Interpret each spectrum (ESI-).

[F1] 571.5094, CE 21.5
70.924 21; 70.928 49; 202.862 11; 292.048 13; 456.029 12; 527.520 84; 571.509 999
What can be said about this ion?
Likely inorganic or metal-containing ion. This scan alone may not settle the call. Estimated probability 0.78. Observed at 21.0 min.

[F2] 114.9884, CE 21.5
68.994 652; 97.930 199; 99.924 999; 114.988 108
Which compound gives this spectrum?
Likely inorganic or metal-containing ion. This scan alone may not settle the call. Estimated probability 0.78. The spectrum may be mixed. Observed at 21.0 min.

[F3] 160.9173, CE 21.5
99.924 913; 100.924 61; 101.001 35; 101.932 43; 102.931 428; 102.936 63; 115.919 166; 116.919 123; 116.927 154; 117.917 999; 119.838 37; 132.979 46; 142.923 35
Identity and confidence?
Likely inorganic or metal-containing ion. Estimated probability 0.80. The spectrum may be mixed. Observed at 21.0 min.

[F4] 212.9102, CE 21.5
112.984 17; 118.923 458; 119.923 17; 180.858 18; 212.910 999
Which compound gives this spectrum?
Likely inorganic or metal-containing ion. Estimated probability 0.80. Observed at 21.0 min.

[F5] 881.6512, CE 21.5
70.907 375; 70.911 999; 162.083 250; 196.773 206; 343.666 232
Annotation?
Tentative composition C54H89O9-. This scan alone may not settle the call. Some main peaks are unassigned, so the spectrum may be mixed. Observed at 21.0 min.

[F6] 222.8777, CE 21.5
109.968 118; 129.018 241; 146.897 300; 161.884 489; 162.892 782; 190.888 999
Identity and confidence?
Likely inorganic or metal-containing ion. Estimated probability 0.80. Observed at 21.0 min.

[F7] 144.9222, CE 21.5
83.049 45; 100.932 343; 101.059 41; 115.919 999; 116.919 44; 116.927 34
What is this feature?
Likely inorganic or metal-containing ion. Estimated probability 0.80. Observed at 21.0 min.

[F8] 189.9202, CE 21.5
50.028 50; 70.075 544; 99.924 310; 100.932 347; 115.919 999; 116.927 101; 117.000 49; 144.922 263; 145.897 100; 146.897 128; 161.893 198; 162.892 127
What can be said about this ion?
Likely inorganic or metal-containing ion. Estimated probability 0.80. Observed at 21.0 min.

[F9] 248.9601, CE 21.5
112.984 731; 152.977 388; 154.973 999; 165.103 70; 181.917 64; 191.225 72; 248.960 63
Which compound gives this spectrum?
Likely inorganic or metal-containing ion. Estimated probability 0.80. Observed at 21.0 min.

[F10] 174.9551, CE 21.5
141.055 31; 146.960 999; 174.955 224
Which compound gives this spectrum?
Likely inorganic or metal-containing ion. This scan alone may not settle the call. Estimated probability 0.78. Observed at 21.0 min.

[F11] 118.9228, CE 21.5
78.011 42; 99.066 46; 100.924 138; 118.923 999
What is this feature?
Likely inorganic or metal-containing ion. This scan alone may not settle the call. Estimated probability 0.78. The spectrum may be mixed. Observed at 21.0 min.

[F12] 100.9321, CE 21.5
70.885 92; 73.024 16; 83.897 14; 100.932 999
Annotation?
Likely inorganic or metal-containing ion. This scan alone may not settle the call. Estimated probability 0.78. Observed at 21.0 min.

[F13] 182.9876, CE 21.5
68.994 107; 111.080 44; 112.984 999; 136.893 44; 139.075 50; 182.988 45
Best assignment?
Likely inorganic or metal-containing ion. Estimated probability 0.80. Observed at 21.0 min.

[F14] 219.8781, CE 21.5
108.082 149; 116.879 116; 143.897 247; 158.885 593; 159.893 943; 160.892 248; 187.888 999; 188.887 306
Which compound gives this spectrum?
Likely inorganic or metal-containing ion. Estimated probability 0.80. Observed at 21.0 min.

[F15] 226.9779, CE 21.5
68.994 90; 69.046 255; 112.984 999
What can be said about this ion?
Likely inorganic or metal-containing ion. This scan alone may not settle the call. Estimated probability 0.78. Observed at 21.0 min.

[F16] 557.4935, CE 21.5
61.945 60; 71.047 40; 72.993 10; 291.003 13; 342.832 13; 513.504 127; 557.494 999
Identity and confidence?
Tentative composition C37H65O3-. Estimated probability 0.63. Observed at 21.0 min.
Fragment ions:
  557.494 precursor
  513.504 C36H65O- (CO2 lost)
  72.993 C2HO3-

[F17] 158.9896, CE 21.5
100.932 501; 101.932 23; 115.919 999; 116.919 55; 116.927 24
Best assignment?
Likely inorganic or metal-containing ion. Estimated probability 0.80. The spectrum may be mixed. Observed at 21.0 min.

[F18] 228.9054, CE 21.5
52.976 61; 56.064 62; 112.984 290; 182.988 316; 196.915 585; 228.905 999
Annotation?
Likely inorganic or metal-containing ion. Estimated probability 0.80. Observed at 21.0 min.

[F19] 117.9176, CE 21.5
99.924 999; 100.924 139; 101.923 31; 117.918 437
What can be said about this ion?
Likely inorganic or metal-containing ion. This scan alone may not settle the call. Estimated probability 0.78. The spectrum may be mixed. Observed at 21.1 min.

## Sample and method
Organism: Solanum lycopersicum
Mass spectrometer: Thermo Q Exactive Plus Orbitrap
This injection: method: C30 reversed phase, negative mode; strain: Moneymaker; material: roots; extract: isopropanol/chloroform/methanol lipid extraction; treatment: hypoxia (48 h waterlogging)
Title: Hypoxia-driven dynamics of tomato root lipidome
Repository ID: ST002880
